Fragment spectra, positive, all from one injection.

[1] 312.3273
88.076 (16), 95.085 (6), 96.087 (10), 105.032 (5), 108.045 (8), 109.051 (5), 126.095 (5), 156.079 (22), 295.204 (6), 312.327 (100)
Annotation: Tentative composition C20H42NO+. A better scan would help confirm this. RT 4.5 min.

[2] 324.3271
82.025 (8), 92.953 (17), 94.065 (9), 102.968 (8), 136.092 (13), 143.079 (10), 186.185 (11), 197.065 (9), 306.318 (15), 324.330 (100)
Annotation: Tentative composition C21H42NO+. A better scan would help confirm this. RT 4.5 min.

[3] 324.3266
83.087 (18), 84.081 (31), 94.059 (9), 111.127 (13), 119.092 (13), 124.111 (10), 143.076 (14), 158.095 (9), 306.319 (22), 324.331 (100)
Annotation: Formula candidates: C21H42NO+ (36% of fragment height). Top candidate: [M+H]+ of C21H41NO. Under C21H42NO+: fragments: 306.319 C21H40N+, 124.111 C8H14N+, 84.081 C5H10N+, 83.087 C6H11+. RT 4.6 min.

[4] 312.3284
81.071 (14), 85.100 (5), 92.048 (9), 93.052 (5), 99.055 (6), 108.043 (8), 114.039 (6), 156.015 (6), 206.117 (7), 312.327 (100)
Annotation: The ion is C20H42NO+. A better scan would help confirm this. RT 4.6 min.

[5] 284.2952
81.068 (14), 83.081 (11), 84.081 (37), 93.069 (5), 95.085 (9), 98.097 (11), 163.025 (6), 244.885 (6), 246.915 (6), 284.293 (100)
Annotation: Ion C18H38NO+, likely [M+H]+ of C18H37NO; structure open. RT 4.7 min.

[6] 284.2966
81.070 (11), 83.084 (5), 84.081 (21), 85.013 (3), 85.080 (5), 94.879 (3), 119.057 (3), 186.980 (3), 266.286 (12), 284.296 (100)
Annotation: Ion C18H38NO+, likely [M+H]+ of C18H37NO; structure open. RT 4.8 min.
Peak formulas, by exact mass: 284.296: C18H38NO+ precursor; 266.286: C18H36N+ loss of H2O; 84.081: C5H10N+; 83.084: C6H11+; 81.070: C6H9+

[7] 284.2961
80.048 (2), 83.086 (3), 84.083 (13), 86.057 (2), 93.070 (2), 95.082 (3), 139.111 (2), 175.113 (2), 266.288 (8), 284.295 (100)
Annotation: The ion is C18H38NO+. A better scan would help confirm this. RT 4.8 min.

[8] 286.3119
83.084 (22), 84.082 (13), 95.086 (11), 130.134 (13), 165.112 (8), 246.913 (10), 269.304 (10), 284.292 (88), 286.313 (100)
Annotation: Fragments with one fitting formula: 84.082 C5H10N+. RT 5.0 min.

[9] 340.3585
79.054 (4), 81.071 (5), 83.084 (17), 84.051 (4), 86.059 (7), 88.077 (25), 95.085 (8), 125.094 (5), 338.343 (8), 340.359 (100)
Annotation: Tentative composition C22H46NO+. A better scan would help confirm this. RT 5.0 min.

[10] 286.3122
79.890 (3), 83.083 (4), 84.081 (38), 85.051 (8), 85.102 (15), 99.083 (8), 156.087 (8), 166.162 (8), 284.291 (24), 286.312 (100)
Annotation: Fragments with one fitting formula: 85.102 C6H13+, 84.081 C5H10N+. Often a marker: 84.081 (lysine or pipecolate immonium); isomers are possible. RT 5.0 min.

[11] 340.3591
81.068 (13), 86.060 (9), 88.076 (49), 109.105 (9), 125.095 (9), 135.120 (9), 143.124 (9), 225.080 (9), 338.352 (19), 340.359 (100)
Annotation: Tentative composition C22H46NO+. A better scan would help confirm this. RT 5.0 min.

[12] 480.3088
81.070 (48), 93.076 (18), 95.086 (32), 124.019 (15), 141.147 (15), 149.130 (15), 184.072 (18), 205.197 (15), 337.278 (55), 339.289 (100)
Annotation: Tentative composition C23H47NO7P+. Likely class: Glycerophospholipids. RT 5.3 min.
Peak formulas, by exact mass: 339.289: C21H39O3+; 337.278: C21H37O3+; 205.197: C15H25+; 95.086: C7H11+; 81.070: C6H9+

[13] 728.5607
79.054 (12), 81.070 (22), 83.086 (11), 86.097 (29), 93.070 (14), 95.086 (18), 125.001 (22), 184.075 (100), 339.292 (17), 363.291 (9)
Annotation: Tentative composition C41H79NO7P+. Likely class: Glycerophospholipids. RT 5.6 min.
Peak formulas, by exact mass: 363.291: C23H39O3+; 339.292: C21H39O3+; 95.086: C7H11+; 93.070: C7H9+; 86.097: C5H12N+; 83.086: C6H11+; 81.070: C6H9+; 79.054: C6H7+

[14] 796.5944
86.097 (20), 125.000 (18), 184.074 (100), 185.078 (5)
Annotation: Tentatively the lipid PC 33:1;O2 (C41H80NO10P, [M+NH4]+). What was isolated is the M+1 isotope of that ion. RT 5.9 min.

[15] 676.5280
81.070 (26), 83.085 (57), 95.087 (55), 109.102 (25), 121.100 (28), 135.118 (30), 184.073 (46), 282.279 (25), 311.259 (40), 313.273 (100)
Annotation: Likely the lipid PE O-32:1 (C37H74NO7P, [M+H]+). RT 6.0 min.
Peak formulas, by exact mass: 313.273: C19H37O3+; 311.259: C19H35O3+; 282.279: C18H36NO+; 135.118: C10H15+; 109.102: C8H13+; 95.087: C7H11+; 83.085: C6H11+; 81.070: C6H9+

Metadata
Listed for the study as a whole: Mus musculus, Trypanosoma cruzi
Instrument: maXis
Study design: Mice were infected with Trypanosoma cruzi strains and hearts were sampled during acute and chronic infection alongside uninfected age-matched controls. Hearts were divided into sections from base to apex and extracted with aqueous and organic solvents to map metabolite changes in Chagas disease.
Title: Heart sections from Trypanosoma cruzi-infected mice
